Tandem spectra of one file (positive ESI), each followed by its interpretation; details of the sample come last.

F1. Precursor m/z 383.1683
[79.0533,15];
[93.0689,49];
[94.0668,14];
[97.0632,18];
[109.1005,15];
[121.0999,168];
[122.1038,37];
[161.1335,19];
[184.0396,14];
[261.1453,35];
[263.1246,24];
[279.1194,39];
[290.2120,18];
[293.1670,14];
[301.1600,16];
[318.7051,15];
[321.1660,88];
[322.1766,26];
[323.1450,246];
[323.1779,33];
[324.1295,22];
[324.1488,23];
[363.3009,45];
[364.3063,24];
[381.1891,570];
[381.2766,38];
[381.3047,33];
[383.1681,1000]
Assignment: Likely formula C17H28O8 ([M+Na]+, ion C17H28NaO8+). Retention time: 3.3 min.

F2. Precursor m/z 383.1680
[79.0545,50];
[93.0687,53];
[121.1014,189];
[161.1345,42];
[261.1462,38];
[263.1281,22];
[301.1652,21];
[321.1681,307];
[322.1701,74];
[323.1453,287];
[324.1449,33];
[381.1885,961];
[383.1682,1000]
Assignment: Likely formula C17H28O8 ([M+Na]+, ion C17H28NaO8+). Retention time: 3.3 min.

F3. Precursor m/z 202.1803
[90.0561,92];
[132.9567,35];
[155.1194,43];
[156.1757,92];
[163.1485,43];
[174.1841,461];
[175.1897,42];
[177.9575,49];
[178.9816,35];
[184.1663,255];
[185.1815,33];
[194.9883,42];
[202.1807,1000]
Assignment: Composition C11H24NO2+; not identified further. This scan alone may not settle the call. Retention time: 3.3 min.

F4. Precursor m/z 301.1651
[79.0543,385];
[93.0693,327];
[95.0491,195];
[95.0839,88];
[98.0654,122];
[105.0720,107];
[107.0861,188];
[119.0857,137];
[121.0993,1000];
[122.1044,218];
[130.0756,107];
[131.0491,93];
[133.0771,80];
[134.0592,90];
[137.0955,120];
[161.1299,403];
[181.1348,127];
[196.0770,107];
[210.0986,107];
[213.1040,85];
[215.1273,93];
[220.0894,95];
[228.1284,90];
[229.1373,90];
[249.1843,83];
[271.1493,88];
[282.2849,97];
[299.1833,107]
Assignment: Tentative composition C15H25O6+. Some main peaks are unassigned, so the spectrum may be mixed. Retention time: 3.3 min.

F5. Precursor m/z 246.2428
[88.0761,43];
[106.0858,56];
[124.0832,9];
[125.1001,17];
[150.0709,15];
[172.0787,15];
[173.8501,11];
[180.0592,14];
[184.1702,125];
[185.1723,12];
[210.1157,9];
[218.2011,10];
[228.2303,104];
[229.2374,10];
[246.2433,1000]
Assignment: Composition C14H32NO2+; not identified further. This scan alone may not settle the call. (p = 0.98). Retention time: 3.3 min.
Fragment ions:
228.2303 = C14H30NO+ loss of H2O
246.2433 = C14H32NO2+ (precursor)

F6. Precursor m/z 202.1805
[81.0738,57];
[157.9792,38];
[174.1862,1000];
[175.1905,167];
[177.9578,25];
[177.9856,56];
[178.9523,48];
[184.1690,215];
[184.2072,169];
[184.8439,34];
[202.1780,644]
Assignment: Composition C11H24NO2+; not identified further. This scan alone may not settle the call. Retention time: 3.3 min.

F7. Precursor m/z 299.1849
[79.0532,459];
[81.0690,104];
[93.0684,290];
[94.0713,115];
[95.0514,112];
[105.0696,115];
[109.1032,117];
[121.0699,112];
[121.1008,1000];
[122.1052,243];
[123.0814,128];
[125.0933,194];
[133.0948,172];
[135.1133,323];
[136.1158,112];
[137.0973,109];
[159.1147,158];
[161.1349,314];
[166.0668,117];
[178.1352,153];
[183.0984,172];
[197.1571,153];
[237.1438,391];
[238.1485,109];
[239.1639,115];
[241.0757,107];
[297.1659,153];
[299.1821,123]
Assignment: Tentative composition C16H27O5+. Some main peaks are unassigned, so the spectrum may be mixed. Retention time: 3.3 min.

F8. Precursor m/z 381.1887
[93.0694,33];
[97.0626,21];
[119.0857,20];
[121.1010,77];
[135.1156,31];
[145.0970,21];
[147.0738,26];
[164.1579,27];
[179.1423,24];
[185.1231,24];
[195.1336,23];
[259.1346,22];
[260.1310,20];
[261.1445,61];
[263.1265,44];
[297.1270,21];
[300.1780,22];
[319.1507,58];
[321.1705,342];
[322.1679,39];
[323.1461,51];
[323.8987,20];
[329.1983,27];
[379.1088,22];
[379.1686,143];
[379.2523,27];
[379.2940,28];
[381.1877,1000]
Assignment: Tentative composition C18H30NaO7+. (p = 0.61). Retention time: 3.4 min.
Fragment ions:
93.0694 = C7H9+
97.0626 = C4H10NaO+
119.0857 = C9H11+
121.1010 = C9H13+
135.1156 = C10H15+
179.1423 = C12H19O+
195.1336 = C10H20NaO2+
261.1445 = C14H22NaO3+
263.1265 = C15H19O4+
321.1705 = C18H25O5+ loss of H5NaO2
381.1877 = C18H30NaO7+ (precursor)

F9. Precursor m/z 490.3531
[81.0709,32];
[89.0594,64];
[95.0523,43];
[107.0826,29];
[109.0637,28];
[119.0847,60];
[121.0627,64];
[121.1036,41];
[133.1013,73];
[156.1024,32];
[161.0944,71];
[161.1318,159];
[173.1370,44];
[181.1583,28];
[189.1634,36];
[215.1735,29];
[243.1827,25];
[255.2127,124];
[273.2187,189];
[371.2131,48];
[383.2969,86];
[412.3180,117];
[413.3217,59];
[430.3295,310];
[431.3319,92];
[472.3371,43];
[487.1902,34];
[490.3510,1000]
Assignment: Tentative composition C29H48NO5+. Likely class: Steroids and steroid derivatives. (p = 0.87). Retention time: 3.4 min.
Possible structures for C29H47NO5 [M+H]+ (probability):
CC(=O)OC1CC2C3CCC4C(=O)C(O)CCC4(C)C3CCC2(C)C1C(C)C1NCC(C)CC1O: 0.06
CC(=O)OC1CC(CO)CNC12OC1CC3C4CCC5CC(O)CCC5(C)C4CCC3(C)C1C2C (in silico): 0.04
not listed: 0.90
Fragment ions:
109.0637 = C7H9O+
119.0847 = C9H11+
133.1013 = C10H13+
161.1318 = C12H17+
181.1583 = C12H21O+
189.1634 = C14H21+
273.2187 = C19H29O+
412.3180 = C27H42NO2+ loss of C2H6O3
430.3295 = C27H44NO3+ loss of C2H4O2
490.3510 = C29H48NO5+ (precursor)

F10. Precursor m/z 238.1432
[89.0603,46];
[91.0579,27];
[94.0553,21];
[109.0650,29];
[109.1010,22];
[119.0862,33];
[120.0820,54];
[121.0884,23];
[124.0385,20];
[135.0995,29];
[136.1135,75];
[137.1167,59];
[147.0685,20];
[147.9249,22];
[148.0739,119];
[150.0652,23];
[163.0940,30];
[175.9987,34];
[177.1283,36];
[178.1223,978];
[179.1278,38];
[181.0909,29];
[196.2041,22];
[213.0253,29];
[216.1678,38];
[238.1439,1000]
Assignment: Likely formula C13H19NO3 ([M+H]+, ion C13H20NO3+). This scan alone may not settle the call. (p = 0.82). Retention time: 3.4 min.
Fragment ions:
178.1223 = C11H16NO+ loss of C2H4O2
238.1439 = C13H20NO3+ (precursor)

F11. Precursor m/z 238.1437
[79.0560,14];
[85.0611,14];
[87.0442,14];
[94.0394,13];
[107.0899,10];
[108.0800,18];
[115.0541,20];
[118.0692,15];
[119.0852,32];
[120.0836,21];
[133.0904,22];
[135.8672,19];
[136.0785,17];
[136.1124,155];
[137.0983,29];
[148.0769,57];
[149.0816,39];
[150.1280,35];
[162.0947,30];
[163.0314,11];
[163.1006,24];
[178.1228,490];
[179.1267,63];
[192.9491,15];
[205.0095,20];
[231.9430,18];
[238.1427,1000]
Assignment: Likely formula C13H19NO3 ([M+H]+, ion C13H20NO3+). This scan alone may not settle the call. (p = 0.82). Retention time: 3.4 min.
Fragment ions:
115.0541 = C9H7+
119.0852 = C9H11+
136.1124 = C9H14N+
150.1280 = C10H16N+ loss of C3H4O3
178.1228 = C11H16NO+ loss of C2H4O2
238.1427 = C13H20NO3+ (precursor)

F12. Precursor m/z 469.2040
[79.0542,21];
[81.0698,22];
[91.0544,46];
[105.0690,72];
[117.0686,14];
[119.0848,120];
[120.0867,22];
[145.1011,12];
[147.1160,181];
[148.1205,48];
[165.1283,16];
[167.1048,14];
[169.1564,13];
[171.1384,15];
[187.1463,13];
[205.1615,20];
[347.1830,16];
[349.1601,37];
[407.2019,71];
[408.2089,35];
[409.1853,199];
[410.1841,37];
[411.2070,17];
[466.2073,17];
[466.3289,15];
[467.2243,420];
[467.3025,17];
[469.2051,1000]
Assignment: Tentative composition C21H34NaO10+. This ion alone may not settle the call. (p = 0.76). Retention time: 3.4 min.
Fragment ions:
79.0542 = C6H7+
81.0698 = C6H9+
91.0544 = C7H7+
105.0690 = C8H9+
119.0848 = C9H11+
147.1160 = C11H15+
349.1601 = C17H26NaO6+
407.2019 = C20H32NaO7+ loss of CH2O3
409.1853 = C21H29O8+ loss of H5NaO2
469.2051 = C21H34NaO10+ (precursor)

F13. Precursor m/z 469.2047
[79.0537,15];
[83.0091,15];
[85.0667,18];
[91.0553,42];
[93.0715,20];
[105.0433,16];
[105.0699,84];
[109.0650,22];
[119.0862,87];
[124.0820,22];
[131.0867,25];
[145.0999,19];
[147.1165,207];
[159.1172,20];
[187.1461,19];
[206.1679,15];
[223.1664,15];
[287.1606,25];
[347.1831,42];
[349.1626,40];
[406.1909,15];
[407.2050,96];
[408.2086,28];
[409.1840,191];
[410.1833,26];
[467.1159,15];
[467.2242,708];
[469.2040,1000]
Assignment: Tentative composition C21H34NaO10+. This ion alone may not settle the call. Retention time: 3.4 min.

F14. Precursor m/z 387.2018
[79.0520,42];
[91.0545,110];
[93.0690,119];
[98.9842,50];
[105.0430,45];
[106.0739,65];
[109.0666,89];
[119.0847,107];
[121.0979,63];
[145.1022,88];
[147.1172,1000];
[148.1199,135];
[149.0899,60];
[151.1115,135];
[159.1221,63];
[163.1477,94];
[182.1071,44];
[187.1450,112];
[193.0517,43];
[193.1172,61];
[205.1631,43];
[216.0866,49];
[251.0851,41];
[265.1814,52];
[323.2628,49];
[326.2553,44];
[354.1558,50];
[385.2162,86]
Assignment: Tentatively Citroside A, CC(=O)C=C=C1C(C)(C)CC(O)CC1(C)OC1OC(CO)C(O)C(O)C1O or a related isomer (C19H30O8, [M+H]+). (p = 0.68). Retention time: 3.4 min.
Possible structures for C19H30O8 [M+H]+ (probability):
Citroside A, CC(=O)C=C=C1C(C)(C)CC(O)CC1(C)OC1OC(CO)C(O)C(O)C1O: 0.68
not listed: 0.32
Fragment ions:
91.0545 = C7H7+
93.0690 = C7H9+
119.0847 = C9H11+
147.1172 = C11H15+
151.1115 = C10H15O+
163.1477 = C12H19+

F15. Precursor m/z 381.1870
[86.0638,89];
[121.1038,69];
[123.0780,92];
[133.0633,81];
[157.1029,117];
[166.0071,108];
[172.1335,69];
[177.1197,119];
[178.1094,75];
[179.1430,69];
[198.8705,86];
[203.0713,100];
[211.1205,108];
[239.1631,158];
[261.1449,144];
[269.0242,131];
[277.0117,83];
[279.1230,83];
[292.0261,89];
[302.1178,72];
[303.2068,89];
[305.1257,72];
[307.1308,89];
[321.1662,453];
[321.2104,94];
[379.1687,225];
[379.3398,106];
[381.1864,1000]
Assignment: Tentative composition C18H30NaO7+. This scan alone may not settle the call. Retention time: 3.5 min.

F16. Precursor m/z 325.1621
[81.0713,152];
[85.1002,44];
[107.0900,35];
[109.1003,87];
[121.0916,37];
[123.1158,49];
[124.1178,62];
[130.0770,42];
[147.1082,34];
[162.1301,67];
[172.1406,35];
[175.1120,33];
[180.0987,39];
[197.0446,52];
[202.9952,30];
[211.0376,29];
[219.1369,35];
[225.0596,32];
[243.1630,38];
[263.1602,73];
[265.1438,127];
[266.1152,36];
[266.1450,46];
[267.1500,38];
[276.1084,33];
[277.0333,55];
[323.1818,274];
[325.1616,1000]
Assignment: Tentative composition C15H26NaO6+. Retention time: 3.6 min.

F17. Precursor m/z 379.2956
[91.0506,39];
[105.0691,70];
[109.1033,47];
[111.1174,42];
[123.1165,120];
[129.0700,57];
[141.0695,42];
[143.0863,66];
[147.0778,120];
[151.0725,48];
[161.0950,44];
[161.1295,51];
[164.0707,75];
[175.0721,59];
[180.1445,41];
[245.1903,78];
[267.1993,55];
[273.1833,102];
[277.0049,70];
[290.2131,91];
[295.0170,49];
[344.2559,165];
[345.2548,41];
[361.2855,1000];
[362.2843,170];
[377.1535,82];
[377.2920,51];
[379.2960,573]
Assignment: Tentative composition C22H39N2O3+. (p = 0.78). Retention time: 3.6 min.
Fragment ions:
105.0691 = C8H9+
111.1174 = C8H15+
123.1165 = C9H15+
129.0700 = C10H9+
141.0695 = C11H9+
161.0950 = C11H13O+
164.0707 = C9H10NO2+
245.1903 = C17H25O+
344.2559 = C22H34NO2+ loss of H2O + NH3
361.2855 = C22H37N2O2+ loss of H2O

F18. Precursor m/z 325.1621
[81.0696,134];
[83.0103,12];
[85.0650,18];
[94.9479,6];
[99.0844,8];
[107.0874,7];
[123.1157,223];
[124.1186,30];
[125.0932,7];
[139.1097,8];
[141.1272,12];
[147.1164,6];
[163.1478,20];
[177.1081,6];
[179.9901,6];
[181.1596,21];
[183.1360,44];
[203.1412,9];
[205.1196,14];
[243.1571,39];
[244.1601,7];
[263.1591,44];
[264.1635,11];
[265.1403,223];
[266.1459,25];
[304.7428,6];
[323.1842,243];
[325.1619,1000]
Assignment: Likely formula C15H26O6 ([M+Na]+, ion C15H26NaO6+). (p = 0.98). Retention time: 3.6 min.
Possible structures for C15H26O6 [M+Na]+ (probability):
2,2-bis(acetyloxymethyl)heptyl acetate, CCCCCC(COC(C)=O)(COC(C)=O)COC(C)=O: 0.08
(3,6-diacetyloxy-2,4-dimethylheptyl) acetate, CC(=O)OCC(C)C(OC(C)=O)C(C)CC(C)OC(C)=O: 0.08
not listed: 0.84
Fragment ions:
81.0696 = C6H9+
83.0103 = C2H4NaO2+
85.0650 = C5H9O+
123.1157 = C9H15+
141.1272 = C9H17O+
163.1478 = C12H19+
205.1196 = C11H18NaO2+
263.1591 = C14H24NaO3+ loss of CH2O3
265.1403 = C13H22NaO4+ loss of C2H4O2
325.1619 = C15H26NaO6+ (precursor)

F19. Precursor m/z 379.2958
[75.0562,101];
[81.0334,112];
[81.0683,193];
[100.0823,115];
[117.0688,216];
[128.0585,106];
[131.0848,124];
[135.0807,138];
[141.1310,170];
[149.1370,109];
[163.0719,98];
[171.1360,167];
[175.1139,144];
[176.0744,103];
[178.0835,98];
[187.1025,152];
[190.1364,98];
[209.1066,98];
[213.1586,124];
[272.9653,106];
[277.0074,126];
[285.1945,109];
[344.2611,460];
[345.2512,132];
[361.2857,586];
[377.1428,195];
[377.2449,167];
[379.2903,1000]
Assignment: By mass alone: 135.0807 C9H11O+, 131.0848 C10H11+, 117.0688 C9H9+. Formula: undetermined. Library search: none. Retention time: 3.6 min.

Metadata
Organism or sample type: Homo sapiens
Acquired on: maXis
This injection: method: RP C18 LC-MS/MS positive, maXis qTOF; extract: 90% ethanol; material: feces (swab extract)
Data set: AMG 500 antibiotics 09222016
